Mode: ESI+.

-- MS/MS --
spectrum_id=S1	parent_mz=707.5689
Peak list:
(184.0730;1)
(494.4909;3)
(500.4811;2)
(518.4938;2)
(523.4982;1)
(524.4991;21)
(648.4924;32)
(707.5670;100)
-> Formula candidates: C38H80N2O7P+ 0.11. Losses from the precursor: C3H9N to 648.4924. Retention time: 5.4 min.

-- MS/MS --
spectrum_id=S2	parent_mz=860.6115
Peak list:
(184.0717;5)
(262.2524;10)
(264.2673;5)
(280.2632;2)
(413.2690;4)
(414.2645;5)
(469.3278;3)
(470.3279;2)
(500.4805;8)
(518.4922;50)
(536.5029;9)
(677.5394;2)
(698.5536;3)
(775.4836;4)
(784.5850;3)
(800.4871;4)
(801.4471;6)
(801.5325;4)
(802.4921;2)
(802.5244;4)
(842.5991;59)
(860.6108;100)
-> Tentatively the lipid Hex2Cer 34:2;O2 (C46H85NO13, [M+H]+). Retention time: 5.4 min.
Peaks:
- 860.6108 precursor
- 842.5991 C46H84NO12+ (loss of H2O)
- 802.5244 C42H76NO13+ (loss of C4H10)
- 801.5325 C43H77O13+ (loss of C3H9N)
- 784.5850 C44H82NO10+ (loss of C2H4O3)
- 698.5536 C40H76NO8+
- 536.5029 C34H66NO3+
- 518.4922 C34H64NO2+
- 500.4805 C34H62NO+
- 469.3278 C30H45O4+
- 414.2645 C25H36NO4+
- 413.2690 C26H37O4+
- 264.2673 C18H34N+
- 262.2524 C18H32N+

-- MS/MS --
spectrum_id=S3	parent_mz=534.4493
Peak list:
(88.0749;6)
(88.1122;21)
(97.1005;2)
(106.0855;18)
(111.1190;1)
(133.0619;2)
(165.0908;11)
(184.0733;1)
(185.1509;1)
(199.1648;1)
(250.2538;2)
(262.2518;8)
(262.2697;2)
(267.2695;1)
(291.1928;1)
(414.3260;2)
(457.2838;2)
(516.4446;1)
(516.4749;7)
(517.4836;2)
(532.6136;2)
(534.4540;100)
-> Low-mass fragments fit 106.0855 C4H12NO2+, 97.1005 C7H13+, 88.1122 C5H14N+, 88.0749 C4H10NO+. Retention time: 5.4 min.

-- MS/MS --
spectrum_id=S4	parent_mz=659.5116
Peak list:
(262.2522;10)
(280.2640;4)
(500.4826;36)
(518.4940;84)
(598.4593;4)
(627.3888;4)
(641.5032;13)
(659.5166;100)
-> Formula candidates: C36H72N2O6P+ 0.61; C43H67N2O3+ 0.17. The first would be C36H71N2O6P as [M+H]+. If C36H72N2O6P+: main product ions: 641.5032 C36H70N2O5P+, 598.4593 C34H65NO5P+, 518.4940 C34H64NO2+, 500.4826 C34H62NO+, 280.2640 C18H34NO+, 262.2522 C18H32N+. Retention time: 5.4 min.

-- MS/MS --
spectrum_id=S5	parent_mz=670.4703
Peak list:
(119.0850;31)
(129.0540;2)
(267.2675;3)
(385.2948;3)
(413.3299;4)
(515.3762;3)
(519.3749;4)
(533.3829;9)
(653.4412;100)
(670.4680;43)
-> Ion C40H64NO7+, likely [M+NH4]+ of C40H60O7; structure open. Retention time: 5.5 min.
Peaks:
- 670.4680 precursor
- 653.4412 C40H61O7+ (loss of NH3)
- 533.3829 C32H53O6+
- 119.0850 C9H11+
Structure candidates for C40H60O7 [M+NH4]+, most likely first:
- 0.30 CCCCCCCCCCCCCCCCCC(=O)OCC(O)C1OC(c2ccc(C)cc2)OC2COC(c3ccc(C)cc3)OC21
- 0.03 CCCCCCCCCCCCCCCCCC(=O)OCC(O)C1OC(c2ccc(C)c(C)c2)OC2COC(c3ccccc3)OC21 (in silico)
- 0.03 CCCCCCCCCCCCCCCC(=O)OCC(O)C1OC(c2ccc(CC)cc2)OC2COC(c3ccc(CC)cc3)OC21 (in silico)
- 0.64 none of these

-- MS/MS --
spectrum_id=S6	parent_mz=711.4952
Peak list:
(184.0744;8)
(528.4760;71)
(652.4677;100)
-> Tentative composition C42H67N2O7+. This ion alone may not settle the call. Retention time: 5.5 min.
Peaks:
- 528.4760 C35H62NO2+
- 184.0744 C12H10NO+

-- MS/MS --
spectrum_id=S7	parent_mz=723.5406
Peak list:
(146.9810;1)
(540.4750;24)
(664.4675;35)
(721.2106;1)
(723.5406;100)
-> Tentatively the lipid SM 34:2;O2 (C39H77N2O6P, [M+Na]+). Retention time: 5.5 min.
Peaks:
- 723.5406 precursor
- 664.4675 C36H68NNaO6P+ (loss of C3H9N)

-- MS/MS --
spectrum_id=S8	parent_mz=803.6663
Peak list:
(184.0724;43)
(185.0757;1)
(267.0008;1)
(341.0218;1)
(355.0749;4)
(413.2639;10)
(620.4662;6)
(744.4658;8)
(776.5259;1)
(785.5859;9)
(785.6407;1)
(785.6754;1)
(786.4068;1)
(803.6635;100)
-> Ion C45H92N2O7P+, likely [M+H]+ of C45H91N2O7P; structure open. Retention time: 5.5 min.
Peaks:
- 803.6635 precursor
- 620.4662 C33H67NO7P+
- 184.0724 C5H15NO4P+

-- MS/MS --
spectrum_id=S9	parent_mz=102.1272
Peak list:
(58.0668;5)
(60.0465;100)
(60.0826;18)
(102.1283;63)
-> Tentative composition C6H16N+. Much of the strong signal is not assigned to this ion. Retention time: 5.5 min.

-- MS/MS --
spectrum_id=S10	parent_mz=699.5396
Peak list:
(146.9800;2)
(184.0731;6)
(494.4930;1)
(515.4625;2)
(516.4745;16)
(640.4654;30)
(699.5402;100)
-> Ion C37H77N2NaO6P+, likely [M+Na]+ of C37H77N2O6P; structure open. Retention time: 5.5 min.
Peaks:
- 699.5402 precursor
- 640.4654 C34H68NNaO6P+ (loss of C3H9N)

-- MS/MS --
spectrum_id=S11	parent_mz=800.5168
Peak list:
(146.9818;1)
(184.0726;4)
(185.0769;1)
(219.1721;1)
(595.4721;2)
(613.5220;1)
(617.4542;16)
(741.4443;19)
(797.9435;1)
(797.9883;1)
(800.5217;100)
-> Tentatively the lipid PC 36:6 (C44H76NO8P, [M+Na]+). Retention time: 5.5 min.
Peaks:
- 800.5217 precursor
- 741.4443 C41H67NaO8P+ (loss of C3H9N)
- 146.9818 C2H5NaO4P+

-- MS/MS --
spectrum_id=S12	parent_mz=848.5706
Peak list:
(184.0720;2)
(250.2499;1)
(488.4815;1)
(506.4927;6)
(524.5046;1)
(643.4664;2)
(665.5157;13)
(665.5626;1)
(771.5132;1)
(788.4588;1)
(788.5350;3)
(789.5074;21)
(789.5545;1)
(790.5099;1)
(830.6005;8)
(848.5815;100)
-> Probably PC 38:4;O, C46H84NO9P, as [M+Na]+. Retention time: 5.6 min.
Peaks:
- 848.5815 precursor
- 789.5074 C43H75NaO9P+ (loss of C3H9N)
- 524.5046 C33H66NO3+
- 250.2499 C15H33NNa+

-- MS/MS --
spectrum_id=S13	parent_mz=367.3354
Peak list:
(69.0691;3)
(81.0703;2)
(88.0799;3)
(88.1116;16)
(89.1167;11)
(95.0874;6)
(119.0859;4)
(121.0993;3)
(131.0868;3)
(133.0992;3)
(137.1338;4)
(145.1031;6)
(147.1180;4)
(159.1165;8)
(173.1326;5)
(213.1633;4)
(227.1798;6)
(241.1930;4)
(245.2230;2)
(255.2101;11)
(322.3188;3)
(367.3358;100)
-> Ion formula C27H43+; adduct and structure open. Retention time: 5.6 min.

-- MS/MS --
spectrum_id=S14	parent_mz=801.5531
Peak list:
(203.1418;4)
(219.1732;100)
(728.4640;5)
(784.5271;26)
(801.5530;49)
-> [M+NH4]+ of C48H69N3O6; best candidate, uncertain: Irganox 3114, CC(C)(C)c1cc(Cn2c(=O)n(Cc3cc(C(C)(C)C)c(O)c(C(C)(C)C)c3)c(=O)n(Cc3cc(C(C)(C)C)c(O)c(C(C)(C)C)c3)c2=O)cc(C(C)(C)C)c1O. Likely class: Benzene and substituted derivatives. Retention time: 5.6 min.
Peaks:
- 801.5530 precursor
- 784.5271 C48H70N3O6+ (loss of NH3)
- 728.4640 C44H62N3O6+ (loss of C4H11N)
- 219.1732 C15H23O+
- 203.1418 C14H19O+
Structure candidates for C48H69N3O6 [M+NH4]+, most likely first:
- 0.66 Irganox 3114, CC(C)(C)c1cc(Cn2c(=O)n(Cc3cc(C(C)(C)C)c(O)c(C(C)(C)C)c3)c(=O)n(Cc3cc(C(C)(C)C)c(O)c(C(C)(C)C)c3)c2=O)cc(C(C)(C)C)c1O
- 0.34 none of these

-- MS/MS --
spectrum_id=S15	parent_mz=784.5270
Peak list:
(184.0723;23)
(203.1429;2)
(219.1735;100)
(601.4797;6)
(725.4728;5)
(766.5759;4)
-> Ion C48H70N3O6+, likely [M+H]+ of C48H69N3O6; structure open. Likely class: Benzene and substituted derivatives. Retention time: 5.7 min.
Peaks:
- 725.4728 C47H65O6+ (loss of CH5N3)
- 219.1735 C15H23O+
Structure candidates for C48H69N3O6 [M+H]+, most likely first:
- 0.30 Irganox 3114, CC(C)(C)c1cc(Cn2c(=O)n(Cc3cc(C(C)(C)C)c(O)c(C(C)(C)C)c3)c(=O)n(Cc3cc(C(C)(C)C)c(O)c(C(C)(C)C)c3)c2=O)cc(C(C)(C)C)c1O
- 0.70 none of these

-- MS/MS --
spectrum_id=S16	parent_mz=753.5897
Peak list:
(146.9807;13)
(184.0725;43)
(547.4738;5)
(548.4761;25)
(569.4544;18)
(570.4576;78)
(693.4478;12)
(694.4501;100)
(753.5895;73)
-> Tentative composition C43H82N2O6P+. Retention time: 5.8 min.

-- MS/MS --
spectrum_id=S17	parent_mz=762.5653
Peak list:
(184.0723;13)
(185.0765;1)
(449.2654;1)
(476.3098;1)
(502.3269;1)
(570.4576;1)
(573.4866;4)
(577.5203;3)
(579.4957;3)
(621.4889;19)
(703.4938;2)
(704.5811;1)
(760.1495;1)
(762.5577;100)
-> Tentative composition C41H81NO9P+. Retention time: 5.8 min.
Peaks:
- 762.5577 precursor
- 703.4938 C38H72O9P+ (loss of C3H9N)
- 579.4957 C36H67O5+
- 184.0723 C5H15NO4P+

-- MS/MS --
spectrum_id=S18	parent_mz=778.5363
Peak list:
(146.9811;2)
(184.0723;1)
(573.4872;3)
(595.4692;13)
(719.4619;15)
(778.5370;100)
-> Tentative composition C42H78NNaO8P+. Likely class: Glycerophospholipids. Retention time: 5.8 min.
Peaks:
- 778.5370 precursor
- 719.4619 C39H69NaO8P+ (loss of C3H9N)
- 146.9811 C2H5NaO4P+

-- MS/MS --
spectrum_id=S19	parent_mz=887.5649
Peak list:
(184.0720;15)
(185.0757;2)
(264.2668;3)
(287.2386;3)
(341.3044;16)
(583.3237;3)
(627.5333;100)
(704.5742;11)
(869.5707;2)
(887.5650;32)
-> Tentatively the lipid PI 38:4 (C47H83O13P, [M+H]+). Retention time: 5.9 min.
Peaks:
- 887.5650 precursor
- 627.5333 C41H71O4+
- 341.3044 C21H41O3+

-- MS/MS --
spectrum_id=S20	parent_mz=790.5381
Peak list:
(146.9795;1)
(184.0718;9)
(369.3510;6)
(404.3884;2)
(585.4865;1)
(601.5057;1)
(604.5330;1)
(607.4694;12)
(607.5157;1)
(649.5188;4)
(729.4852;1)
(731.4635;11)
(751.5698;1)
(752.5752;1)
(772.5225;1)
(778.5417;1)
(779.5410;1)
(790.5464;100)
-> Losses from the precursor: C3H9N to 731.4635, C2H8NO4P to 649.5188. Retention time: 6.1 min.

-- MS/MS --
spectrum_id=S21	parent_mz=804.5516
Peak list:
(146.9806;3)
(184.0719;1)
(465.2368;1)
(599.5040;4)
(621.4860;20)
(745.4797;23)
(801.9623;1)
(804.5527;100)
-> Ion C44H80NNaO8P+, likely [M+Na]+ of C44H80NO8P; structure open. Retention time: 6.1 min.
Peaks:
- 804.5527 precursor
- 745.4797 C41H71NaO8P+ (loss of C3H9N)
- 146.9806 C2H5NaO4P+

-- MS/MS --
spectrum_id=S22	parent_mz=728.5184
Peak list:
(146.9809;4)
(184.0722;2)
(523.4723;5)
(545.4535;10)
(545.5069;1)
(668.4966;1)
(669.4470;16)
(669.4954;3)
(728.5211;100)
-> Ion C38H76NNaO8P+, likely [M+Na]+ of C38H76NO8P; structure open. Likely class: Glycerophospholipids. Retention time: 6.1 min.
Peaks:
- 728.5211 precursor
- 669.4470 C35H67NaO8P+ (loss of C3H9N)
- 523.4723 C33H63O4+
- 146.9809 C2H5NaO4P+

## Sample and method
Preparation in this study: Serum lipid extraction.
Method: LC-QTOF positive mode
Run type: pooled QC
Data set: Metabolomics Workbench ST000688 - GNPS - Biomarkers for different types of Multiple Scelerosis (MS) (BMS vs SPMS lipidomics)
